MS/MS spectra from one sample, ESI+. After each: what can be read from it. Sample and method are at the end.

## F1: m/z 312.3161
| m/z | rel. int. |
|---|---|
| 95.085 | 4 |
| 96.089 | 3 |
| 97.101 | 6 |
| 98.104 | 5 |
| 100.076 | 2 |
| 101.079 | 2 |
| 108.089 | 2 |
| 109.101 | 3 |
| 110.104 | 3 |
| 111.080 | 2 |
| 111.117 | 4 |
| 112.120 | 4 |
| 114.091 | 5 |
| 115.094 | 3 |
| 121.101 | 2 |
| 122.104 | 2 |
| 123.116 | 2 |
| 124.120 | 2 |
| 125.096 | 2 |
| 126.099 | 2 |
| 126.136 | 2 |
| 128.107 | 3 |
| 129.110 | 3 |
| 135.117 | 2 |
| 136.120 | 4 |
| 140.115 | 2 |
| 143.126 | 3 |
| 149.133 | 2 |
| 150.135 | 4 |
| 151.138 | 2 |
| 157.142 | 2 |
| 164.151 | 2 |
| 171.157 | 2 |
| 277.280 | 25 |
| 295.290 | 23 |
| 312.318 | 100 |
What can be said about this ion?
Precursor loses NH3 to 295.290, H2O + NH3 to 277.280. Low-mass fragments fit 111.117 C8H15+, 109.101 C8H13+, 100.076 C5H10NO+, 97.101 C7H13+, 95.085 C7H11+. Eluted at 1770 s.

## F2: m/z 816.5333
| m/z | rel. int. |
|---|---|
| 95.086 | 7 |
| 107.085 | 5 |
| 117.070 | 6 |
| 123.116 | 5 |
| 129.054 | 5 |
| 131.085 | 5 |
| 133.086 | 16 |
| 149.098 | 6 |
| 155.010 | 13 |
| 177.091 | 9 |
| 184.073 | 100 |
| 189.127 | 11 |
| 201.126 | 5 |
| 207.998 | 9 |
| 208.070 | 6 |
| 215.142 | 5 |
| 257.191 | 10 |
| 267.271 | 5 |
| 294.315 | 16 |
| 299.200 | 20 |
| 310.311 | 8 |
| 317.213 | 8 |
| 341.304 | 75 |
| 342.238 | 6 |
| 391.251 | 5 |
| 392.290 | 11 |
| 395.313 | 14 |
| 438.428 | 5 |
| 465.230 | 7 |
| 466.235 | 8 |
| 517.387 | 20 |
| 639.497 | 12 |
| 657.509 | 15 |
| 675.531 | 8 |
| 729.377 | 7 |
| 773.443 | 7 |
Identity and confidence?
Low-mass fragments fit 117.070 C9H9+, 107.085 C8H11+, 95.086 C7H11+. Eluted at 1846 s.

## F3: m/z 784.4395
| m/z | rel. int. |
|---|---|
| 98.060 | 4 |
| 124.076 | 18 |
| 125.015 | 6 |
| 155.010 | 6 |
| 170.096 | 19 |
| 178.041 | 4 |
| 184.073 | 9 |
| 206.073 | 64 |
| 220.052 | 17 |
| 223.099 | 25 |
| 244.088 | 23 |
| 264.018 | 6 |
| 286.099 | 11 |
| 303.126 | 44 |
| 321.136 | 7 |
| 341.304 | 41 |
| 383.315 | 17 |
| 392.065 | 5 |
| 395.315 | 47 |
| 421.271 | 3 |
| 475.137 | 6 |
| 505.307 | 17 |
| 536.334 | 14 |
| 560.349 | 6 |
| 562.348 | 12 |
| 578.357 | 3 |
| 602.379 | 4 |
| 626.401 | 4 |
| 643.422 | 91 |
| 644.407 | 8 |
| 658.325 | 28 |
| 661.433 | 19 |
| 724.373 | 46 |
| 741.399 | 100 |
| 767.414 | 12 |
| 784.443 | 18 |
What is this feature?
Precursor loses NH3 to 767.414, C2H8NO4P to 643.422. Low-mass fragments fit 170.096 C12H12N+, 124.076 C7H10NO+. Eluted at 1784 s.

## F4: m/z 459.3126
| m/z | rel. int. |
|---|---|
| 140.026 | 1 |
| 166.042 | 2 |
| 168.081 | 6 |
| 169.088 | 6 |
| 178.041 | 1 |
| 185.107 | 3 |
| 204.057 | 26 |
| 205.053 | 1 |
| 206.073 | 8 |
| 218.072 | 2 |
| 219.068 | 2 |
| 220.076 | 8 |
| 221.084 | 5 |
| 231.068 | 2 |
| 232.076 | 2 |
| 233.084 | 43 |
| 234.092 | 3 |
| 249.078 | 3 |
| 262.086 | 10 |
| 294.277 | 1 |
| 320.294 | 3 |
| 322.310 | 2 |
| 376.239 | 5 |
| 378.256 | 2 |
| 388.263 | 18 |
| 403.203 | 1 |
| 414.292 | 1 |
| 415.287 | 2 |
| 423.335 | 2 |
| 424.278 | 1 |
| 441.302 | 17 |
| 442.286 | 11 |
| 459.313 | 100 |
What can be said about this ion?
Precursor loses NH3 to 442.286, H2O to 441.302. Formula candidates: C28H44ClN2O+, score 0.42. Eluted at 1807 s.

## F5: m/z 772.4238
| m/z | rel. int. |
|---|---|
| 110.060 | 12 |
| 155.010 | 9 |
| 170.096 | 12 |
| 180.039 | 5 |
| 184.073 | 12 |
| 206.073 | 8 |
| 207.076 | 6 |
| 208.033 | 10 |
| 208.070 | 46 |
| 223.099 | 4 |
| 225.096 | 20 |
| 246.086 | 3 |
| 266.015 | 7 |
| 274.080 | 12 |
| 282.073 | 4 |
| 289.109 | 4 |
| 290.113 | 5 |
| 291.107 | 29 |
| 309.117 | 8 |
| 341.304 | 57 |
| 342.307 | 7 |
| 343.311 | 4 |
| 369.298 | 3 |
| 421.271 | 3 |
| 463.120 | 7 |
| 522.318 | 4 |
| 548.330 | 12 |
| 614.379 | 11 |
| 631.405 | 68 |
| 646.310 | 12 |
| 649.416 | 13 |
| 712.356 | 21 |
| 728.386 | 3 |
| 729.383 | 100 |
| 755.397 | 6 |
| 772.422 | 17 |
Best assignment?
Precursor loses C2H8NO4P to 631.405. Low-mass fragments fit 170.096 C12H12N+, 110.060 C6H8NO+. Eluted at 1785 s.

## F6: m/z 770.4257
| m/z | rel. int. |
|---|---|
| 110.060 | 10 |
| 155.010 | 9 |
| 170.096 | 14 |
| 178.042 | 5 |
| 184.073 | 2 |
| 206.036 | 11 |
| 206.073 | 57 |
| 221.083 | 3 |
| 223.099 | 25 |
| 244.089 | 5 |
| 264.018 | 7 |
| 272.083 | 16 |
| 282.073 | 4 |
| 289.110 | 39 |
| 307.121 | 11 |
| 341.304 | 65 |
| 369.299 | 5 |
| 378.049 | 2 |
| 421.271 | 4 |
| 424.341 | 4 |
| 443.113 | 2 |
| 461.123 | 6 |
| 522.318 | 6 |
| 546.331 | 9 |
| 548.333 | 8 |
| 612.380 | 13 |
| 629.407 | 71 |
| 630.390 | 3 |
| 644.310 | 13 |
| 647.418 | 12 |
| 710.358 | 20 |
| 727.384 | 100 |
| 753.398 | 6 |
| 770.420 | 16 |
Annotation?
Precursor loses C2H8NO4P to 629.407. Low-mass fragments fit 170.096 C12H12N+, 110.060 C6H8NO+. Eluted at 1776 s.

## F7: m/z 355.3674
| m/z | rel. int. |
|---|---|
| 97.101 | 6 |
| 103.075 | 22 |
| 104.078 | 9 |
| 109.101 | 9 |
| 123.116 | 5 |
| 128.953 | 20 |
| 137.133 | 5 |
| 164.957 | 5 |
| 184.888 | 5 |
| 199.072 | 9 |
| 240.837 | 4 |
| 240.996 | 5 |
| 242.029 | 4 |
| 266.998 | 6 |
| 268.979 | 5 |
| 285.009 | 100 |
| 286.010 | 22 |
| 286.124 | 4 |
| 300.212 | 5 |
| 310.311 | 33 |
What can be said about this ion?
Reads as siloxane background ion. (p = 0.95). Eluted at 1839 s.

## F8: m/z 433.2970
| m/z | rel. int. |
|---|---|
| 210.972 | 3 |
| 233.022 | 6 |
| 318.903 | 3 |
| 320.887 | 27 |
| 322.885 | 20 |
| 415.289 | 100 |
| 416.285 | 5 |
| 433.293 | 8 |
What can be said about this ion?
Precursor loses H2O to 415.289. Formula candidates: C23H45O5S+, score 0.22; C26H42ClN2O+, score 0.10. Eluted at 1851 s.

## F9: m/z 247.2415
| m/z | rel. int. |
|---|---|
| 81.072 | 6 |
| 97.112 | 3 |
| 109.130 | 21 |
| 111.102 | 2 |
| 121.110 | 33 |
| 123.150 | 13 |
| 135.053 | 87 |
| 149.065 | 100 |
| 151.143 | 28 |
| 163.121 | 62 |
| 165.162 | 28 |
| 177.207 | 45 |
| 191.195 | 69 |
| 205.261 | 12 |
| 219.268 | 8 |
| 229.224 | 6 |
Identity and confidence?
The ion is C18H31+. A better scan would help confirm this. Much of the strong signal is not assigned to this ion. Eluted at 1832 s.

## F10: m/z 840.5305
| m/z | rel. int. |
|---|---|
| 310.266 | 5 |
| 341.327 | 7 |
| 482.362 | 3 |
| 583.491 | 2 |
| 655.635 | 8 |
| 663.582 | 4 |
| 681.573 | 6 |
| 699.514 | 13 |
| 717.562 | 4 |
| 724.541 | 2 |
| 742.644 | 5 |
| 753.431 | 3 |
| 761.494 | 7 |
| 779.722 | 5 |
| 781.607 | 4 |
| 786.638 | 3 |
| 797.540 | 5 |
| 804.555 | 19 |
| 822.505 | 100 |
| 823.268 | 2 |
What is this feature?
Precursor loses HCl to 804.555, C2H8NO4P to 699.514. Eluted at 1792 s.

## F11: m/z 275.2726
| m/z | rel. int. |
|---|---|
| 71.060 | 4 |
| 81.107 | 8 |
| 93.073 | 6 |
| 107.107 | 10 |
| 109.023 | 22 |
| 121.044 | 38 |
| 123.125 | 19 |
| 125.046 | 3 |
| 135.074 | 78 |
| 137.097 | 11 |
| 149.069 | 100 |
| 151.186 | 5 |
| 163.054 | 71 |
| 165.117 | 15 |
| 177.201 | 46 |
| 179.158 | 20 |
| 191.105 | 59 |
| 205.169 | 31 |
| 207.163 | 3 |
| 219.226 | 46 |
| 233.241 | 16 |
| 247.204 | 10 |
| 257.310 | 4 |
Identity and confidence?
The ion is C20H35+. A better scan would help confirm this. Much of the strong signal is not assigned to this ion. Eluted at 1773 s.

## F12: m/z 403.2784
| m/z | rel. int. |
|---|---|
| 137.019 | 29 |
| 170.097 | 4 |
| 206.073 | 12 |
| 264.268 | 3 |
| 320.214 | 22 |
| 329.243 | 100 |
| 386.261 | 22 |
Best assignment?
Formula candidates: C20H39N2O6+, score 0.48. Eluted at 1817 s.

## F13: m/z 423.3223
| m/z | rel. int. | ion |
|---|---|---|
| 95.085 | 23 | C7H11+ |
| 97.101 | 16 | C7H13+ |
| 106.852 | 1 |  |
| 109.101 | 21 | C8H13+ |
| 111.117 | 13 | C8H15+ |
| 123.117 | 12 | C9H15+ |
| 125.132 | 5 | C9H17+ |
| 128.953 | 3 |  |
| 135.117 | 3 | C10H15+ |
| 137.132 | 7 | C10H17+ |
| 149.110 | 1 |  |
| 149.132 | 3 | C11H17+ |
| 151.148 | 3 | C11H19+ |
| 163.148 | 2 | C12H19+ |
| 178.831 | 1 |  |
| 183.894 | 1 |  |
| 193.196 | 2 | C14H25+ |
| 233.223 | 2 |  |
| 305.320 | 9 | C22H41+ |
| 315.304 | 7 | C23H39+ |
| 323.329 | 3 |  |
| 333.314 | 16 | C23H41O+ loss of C4H3NaO |
| 351.325 | 8 |  |
| 369.336 | 8 |  |
| 376.141 | 1 |  |
| 405.368 | 2 |  |
| 423.322 | 100 | C27H44NaO2+ precursor |
Annotation?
Best ion formula, uncertain: C27H44NaO2+. This ion alone may not settle the call. (p = 0.87). Eluted at 1851 s.

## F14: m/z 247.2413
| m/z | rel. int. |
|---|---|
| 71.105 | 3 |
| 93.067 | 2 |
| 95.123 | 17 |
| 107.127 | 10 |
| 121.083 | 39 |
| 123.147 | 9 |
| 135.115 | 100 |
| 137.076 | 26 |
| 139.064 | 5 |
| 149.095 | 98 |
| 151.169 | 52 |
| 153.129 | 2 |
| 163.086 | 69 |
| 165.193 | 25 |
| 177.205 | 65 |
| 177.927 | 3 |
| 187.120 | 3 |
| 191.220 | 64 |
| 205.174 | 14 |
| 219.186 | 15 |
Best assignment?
The ion is C18H31+. A better scan would help confirm this. Much of the strong signal is not assigned to this ion. Eluted at 1765 s.

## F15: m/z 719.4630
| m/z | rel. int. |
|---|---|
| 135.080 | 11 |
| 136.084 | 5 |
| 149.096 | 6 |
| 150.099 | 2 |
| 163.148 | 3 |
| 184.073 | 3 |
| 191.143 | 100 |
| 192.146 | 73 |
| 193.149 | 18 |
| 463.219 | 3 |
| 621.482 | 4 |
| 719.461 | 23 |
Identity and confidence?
Low-mass fragments fit 149.096 C10H13O+, 135.080 C9H11O+. Eluted at 1761 s.

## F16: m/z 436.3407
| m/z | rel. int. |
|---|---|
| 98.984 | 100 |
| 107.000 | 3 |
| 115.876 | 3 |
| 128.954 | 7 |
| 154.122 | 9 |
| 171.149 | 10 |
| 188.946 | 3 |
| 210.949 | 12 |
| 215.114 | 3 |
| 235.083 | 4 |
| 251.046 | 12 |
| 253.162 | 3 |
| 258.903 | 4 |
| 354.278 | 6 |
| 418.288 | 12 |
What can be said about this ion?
Best ion formula, uncertain: C26H46NO4+. A better scan would help confirm this. Much of the strong signal is not assigned to this ion. Eluted at 1796 s.

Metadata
Source: Mus musculus
Acquired on: LTQ Orbitrap Velos
Extract: MPLEx chloroform/methanol, lipid phase
Method: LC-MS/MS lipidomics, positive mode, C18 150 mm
Strain: C57BL/6J
Treatment: wild-type West Nile virus
Time: 2 days
Material: brain cortex
Project: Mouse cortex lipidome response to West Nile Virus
Keywords: omics, lipidomics, WNV
